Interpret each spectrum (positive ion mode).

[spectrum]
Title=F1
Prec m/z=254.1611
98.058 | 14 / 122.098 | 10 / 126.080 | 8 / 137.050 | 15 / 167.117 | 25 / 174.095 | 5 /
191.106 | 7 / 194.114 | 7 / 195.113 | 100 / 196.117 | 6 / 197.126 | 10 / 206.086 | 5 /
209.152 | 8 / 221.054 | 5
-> [M+H]+ of C11H19N5O2; a weak lead is Verpacamide A, NC(N)=NCCCC1NC(=O)C2CCCN2C1=O or something close to it. A better scan would help confirm this. Confidence 0.57. tR 29 s.
Ranked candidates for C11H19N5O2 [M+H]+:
- Verpacamide A, NC(N)=NCCCC1NC(=O)C2CCCN2C1=O, p=57%
- other, p=43%
Peak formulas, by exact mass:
- 195.113: C10H15N2O2+ loss of CH5N3
- 122.098: C8H12N+

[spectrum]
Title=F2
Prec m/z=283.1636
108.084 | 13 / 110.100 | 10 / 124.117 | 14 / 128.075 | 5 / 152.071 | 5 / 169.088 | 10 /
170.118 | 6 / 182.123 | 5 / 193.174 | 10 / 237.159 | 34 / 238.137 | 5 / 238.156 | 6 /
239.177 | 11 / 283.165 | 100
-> Mass differences fit CO2 to 239.177, CH2O2 to 237.159. No formula scored well. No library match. tR 166 s.

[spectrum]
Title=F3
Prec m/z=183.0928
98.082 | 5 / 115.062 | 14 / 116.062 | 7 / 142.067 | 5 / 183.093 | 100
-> Ion formula probably C12H11N2+. A better scan would help confirm this. tR 168 s.

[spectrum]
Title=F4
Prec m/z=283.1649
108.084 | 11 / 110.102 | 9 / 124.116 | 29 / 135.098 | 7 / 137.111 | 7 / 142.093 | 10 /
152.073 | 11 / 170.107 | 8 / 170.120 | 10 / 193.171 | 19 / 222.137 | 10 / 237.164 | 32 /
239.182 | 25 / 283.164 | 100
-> Ion formula probably C14H23N2O4+. This ion alone may not settle the call. tR 174 s.

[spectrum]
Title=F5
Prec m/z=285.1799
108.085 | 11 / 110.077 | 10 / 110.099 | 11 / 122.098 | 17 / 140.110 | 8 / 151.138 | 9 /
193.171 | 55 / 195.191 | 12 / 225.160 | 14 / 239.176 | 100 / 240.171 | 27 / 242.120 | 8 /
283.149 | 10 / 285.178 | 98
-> Mass differences fit CH2O2 to 239.176, C2H4O2 to 225.160. Formula candidates: C14H25N2O4+ (score 0.68, explains 49%). Top candidate: [M+H]+ of C14H24N2O4. Under C14H25N2O4+: fragment formulas: 239.176 C13H23N2O2+, 225.160 C12H21N2O2+, 193.171 C12H21N2+, 122.098 C8H12N+. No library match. tR 189 s.

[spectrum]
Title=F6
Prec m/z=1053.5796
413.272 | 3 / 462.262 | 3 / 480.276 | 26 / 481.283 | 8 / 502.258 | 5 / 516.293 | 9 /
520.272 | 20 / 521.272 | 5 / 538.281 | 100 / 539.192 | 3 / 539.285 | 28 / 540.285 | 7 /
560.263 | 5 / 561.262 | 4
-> The ion is C52H90N2NaO14S2+. Much of the strong signal is not assigned to this ion. tR 268 s.

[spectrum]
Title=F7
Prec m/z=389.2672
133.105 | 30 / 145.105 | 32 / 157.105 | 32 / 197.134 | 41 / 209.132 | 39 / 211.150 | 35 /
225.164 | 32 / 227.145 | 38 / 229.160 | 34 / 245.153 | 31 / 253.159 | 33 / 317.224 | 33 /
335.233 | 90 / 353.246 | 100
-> Likely 7-Ketodeoxycholic acid, CC(CCC(=O)O)C1CCC2C3C(=O)CC4CC(O)CCC4(C)C3CC(O)C12C (C24H38O5, [M+H-H2O]+). Class: Steroids and steroid derivatives. Confidence 0.73. tR 279 s.
Ranked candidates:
- 7-Ketodeoxycholic acid, CC(CCC(=O)O)C1CCC2C3C(=O)CC4CC(O)CCC4(C)C3CC(O)C12C as [M+H-H2O]+, p=73%
- 9(11),(5beta)-Cholenic acid-3alpha-ol-12-one, CC(CCC(=O)O)C1CCC2C3CCC4CC(O)CCC4(C)C3=CC(=O)C12C as [M+H]+, p=4%
- other, p=23%
Peak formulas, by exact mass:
- 353.246: C24H33O2+ loss of 2 H2O
- 317.224: C24H29+ loss of H8O4
- 245.153: C16H21O2+
- 229.160: C16H21O+
- 227.145: C16H19O+
- 225.164: C17H21+
- 211.150: C16H19+
- 209.132: C16H17+
- 197.134: C15H17+

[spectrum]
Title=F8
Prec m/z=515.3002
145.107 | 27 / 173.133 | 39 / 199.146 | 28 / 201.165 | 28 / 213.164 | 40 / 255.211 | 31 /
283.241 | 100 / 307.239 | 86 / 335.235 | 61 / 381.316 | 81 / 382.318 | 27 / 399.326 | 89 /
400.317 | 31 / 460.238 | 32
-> Ion formula probably C27H47O7S+. A better scan would help confirm this. Confidence 0.89. tR 292 s.
Peak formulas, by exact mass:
- 399.326: C24H47O2S+
- 381.316: C24H45OS+
- 335.235: C24H31O+
- 283.241: C21H31+
- 255.211: C19H27+
- 213.164: C16H21+
- 201.165: C15H21+
- 173.133: C13H17+

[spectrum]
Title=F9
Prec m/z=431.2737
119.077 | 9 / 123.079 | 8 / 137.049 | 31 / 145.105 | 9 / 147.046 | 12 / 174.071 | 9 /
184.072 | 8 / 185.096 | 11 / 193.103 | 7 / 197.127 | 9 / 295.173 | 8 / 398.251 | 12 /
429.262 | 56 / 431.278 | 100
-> Ion formula probably C24H40NaO5+. A better scan would help confirm this. tR 330 s.

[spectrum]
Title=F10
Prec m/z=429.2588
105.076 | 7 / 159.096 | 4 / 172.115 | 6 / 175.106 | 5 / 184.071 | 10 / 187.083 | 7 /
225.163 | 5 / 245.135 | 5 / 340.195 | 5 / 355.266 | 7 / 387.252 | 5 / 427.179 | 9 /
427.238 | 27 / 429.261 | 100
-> Mass differences fit C2H2O to 387.252. No formula scored well. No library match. tR 332 s.

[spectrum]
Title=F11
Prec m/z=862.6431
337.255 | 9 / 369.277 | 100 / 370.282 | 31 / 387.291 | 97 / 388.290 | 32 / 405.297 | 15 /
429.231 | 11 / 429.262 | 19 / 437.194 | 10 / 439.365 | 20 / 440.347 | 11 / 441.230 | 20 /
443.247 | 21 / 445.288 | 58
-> Ion formula probably C50H88NO10+. This ion alone may not settle the call. Confidence 0.81. tR 339 s.
Peak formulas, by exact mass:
- 445.288: C34H37+
- 443.247: C26H35O6+
- 441.230: C26H33O6+
- 405.297: C25H41O4+
- 388.290: C24H38NO3+
- 387.291: C25H39O3+
- 369.277: C25H37O2+

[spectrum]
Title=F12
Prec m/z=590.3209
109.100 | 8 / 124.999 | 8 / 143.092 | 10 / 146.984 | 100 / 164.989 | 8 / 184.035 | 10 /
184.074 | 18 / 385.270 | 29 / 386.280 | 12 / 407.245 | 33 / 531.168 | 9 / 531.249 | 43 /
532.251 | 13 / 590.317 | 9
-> Tentatively the lipid LPC 22:6 (C30H50NO7P, [M+Na]+). A better scan would help confirm this. Confidence 0.58. tR 343 s.
Peak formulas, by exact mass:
- 590.317: precursor
- 531.249: C27H41NaO7P+ loss of C3H9N

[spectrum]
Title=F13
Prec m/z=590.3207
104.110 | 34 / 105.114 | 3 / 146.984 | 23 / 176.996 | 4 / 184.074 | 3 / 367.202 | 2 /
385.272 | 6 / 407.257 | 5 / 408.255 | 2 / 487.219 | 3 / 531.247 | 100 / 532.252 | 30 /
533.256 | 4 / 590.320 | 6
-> Tentatively the lipid LPC 22:6 (C30H50NO7P, [M+Na]+). Confidence 0.62. tR 346 s.
Peak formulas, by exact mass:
- 590.320: precursor
- 531.247: C27H41NaO7P+ loss of C3H9N

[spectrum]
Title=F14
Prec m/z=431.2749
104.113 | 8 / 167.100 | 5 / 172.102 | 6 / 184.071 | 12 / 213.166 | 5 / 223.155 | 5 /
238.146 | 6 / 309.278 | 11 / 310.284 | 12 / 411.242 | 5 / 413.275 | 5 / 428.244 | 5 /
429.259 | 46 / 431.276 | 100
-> Ion formula probably C24H40NaO5+. A better scan would help confirm this. tR 360 s.

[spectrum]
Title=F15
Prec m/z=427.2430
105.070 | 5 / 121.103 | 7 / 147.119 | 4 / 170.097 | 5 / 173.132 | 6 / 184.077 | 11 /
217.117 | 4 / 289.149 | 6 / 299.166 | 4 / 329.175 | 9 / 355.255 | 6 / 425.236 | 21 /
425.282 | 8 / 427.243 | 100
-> Low-mass fragments fit 121.103 C9H13+. No formula scored well. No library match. tR 366 s.

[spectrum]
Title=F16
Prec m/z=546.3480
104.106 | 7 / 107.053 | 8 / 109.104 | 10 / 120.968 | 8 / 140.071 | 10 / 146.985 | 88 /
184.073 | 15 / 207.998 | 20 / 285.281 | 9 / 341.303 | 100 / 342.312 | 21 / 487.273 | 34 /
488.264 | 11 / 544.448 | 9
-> Tentatively the lipid LPC 18:0 (C26H54NO7P, [M+Na]+). A better scan would help confirm this. Confidence 0.70. tR 379 s.
Peak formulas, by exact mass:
- 341.303: C21H41O3+
- 285.281: C18H37O2+
- 207.998: C3H8NNaO6P+
- 146.985: C4H4O4P+
- 140.071: C7H10NO2+
- 120.968: C2H2O4P+
- 104.106: C5H14NO+

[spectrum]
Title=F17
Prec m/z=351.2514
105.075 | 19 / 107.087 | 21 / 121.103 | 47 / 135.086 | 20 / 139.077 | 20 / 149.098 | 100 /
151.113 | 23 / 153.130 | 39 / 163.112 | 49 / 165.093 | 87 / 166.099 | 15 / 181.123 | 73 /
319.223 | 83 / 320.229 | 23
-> Ion formula probably C21H35O4+. This ion alone may not settle the call. Confidence 0.54. tR 385 s.
Peak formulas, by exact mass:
- 181.123: C11H17O2+
- 165.093: C10H13O2+
- 163.112: C11H15O+
- 151.113: C10H15O+
- 149.098: C10H13O+
- 139.077: C8H11O2+
- 121.103: C9H13+
- 107.087: C8H11+

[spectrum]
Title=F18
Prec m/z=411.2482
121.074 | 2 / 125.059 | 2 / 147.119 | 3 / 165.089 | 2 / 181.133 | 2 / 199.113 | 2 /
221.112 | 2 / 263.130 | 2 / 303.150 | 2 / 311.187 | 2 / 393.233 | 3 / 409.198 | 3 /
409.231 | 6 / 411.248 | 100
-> Ion formula probably C19H40O7P+. A better scan would help confirm this. tR 395 s.

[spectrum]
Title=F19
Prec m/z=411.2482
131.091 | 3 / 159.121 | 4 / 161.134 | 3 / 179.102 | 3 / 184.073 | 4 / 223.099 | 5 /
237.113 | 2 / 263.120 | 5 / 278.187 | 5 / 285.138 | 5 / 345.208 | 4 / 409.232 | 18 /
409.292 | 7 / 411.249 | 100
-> Ion formula probably C19H40O7P+. A better scan would help confirm this. tR 396 s.

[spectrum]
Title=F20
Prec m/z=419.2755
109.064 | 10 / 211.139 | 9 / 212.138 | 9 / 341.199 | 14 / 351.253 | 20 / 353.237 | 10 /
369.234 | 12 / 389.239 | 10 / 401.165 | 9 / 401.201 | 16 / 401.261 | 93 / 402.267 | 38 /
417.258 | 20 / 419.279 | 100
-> Ion formula probably C25H39O5+. A better scan would help confirm this. tR 398 s.

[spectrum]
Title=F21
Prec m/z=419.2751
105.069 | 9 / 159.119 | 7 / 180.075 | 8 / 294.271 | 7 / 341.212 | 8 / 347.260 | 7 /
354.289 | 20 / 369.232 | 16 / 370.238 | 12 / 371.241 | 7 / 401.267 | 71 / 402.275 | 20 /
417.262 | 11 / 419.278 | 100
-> Mass differences fit H2O to 401.267. Formula candidates: C20H39N2O7+ (score 0.59, explains 77%). Top candidate: [M+H]+ of C20H38N2O7. Under C20H39N2O7+: fragments: 401.267 C20H37N2O6+, 341.212 C17H29N2O5+, 159.119 C12H15+, 105.069 C8H9+. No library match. tR 402 s.

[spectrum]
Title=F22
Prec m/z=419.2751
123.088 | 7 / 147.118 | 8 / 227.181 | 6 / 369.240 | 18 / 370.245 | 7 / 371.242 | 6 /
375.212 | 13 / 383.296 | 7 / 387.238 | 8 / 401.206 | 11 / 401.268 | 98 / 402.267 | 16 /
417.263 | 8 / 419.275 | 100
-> Mass differences fit H2O to 401.268. No formula scored well. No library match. tR 405 s.

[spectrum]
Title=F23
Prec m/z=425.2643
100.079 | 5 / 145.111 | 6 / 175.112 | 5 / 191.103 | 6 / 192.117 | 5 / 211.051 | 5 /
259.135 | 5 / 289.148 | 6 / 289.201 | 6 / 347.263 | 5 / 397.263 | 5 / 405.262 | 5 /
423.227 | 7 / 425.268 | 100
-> Ion formula probably C20H42O7P+. A better scan would help confirm this. tR 406 s.

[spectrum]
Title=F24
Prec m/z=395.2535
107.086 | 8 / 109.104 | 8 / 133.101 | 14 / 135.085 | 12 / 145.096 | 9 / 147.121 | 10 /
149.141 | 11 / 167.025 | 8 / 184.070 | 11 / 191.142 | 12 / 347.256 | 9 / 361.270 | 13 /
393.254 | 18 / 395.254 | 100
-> Mass differences fit H2S to 361.270. Low-mass fragments fit 149.141 C5H17N4O+. No formula scored well. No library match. tR 418 s.

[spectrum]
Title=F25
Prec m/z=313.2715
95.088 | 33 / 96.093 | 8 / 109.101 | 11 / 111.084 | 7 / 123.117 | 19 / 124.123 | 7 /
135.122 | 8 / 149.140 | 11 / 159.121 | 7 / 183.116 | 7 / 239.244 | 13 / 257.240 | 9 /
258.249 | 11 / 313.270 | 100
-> Low-mass fragments fit 149.140 C5H17N4O+, 95.088 C7H11+. No formula scored well. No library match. tR 420 s.

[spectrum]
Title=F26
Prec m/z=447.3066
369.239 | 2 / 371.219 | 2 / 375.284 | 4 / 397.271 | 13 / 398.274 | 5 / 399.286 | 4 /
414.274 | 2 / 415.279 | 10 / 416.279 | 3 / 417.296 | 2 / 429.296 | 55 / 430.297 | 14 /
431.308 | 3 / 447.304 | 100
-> Mass differences fit H2O to 429.296, CH4O to 415.279. No formula scored well. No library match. tR 431 s.

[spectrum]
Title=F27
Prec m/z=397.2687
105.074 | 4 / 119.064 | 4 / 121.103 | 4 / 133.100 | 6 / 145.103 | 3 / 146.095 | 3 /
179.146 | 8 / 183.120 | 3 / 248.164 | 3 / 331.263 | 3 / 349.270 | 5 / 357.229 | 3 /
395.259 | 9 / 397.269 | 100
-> Mass differences fit CH4S to 349.270. Low-mass fragments fit 121.103 C9H13+. No formula scored well. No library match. tR 432 s.

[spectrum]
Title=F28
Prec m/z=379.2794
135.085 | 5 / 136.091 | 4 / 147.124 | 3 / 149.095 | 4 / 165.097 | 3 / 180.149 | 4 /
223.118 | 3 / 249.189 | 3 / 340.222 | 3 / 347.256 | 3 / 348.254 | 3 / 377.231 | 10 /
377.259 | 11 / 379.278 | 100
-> Mass differences fit CH4O to 347.256. Low-mass fragments fit 147.124 C5H15N4O+. No formula scored well. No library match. tR 434 s.

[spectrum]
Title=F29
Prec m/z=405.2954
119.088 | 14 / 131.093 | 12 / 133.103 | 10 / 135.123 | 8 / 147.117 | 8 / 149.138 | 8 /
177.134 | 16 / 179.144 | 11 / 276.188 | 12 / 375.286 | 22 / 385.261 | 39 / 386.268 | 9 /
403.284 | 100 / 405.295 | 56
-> Mass differences fit CH2O to 375.286. No formula scored well. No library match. tR 442 s.

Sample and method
Source given for the study: animalia
MS platform: maXis
Preparation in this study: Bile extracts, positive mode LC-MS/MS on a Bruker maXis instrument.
Material: bile
Method: positive mode LC-MS/MS, maXis
Study: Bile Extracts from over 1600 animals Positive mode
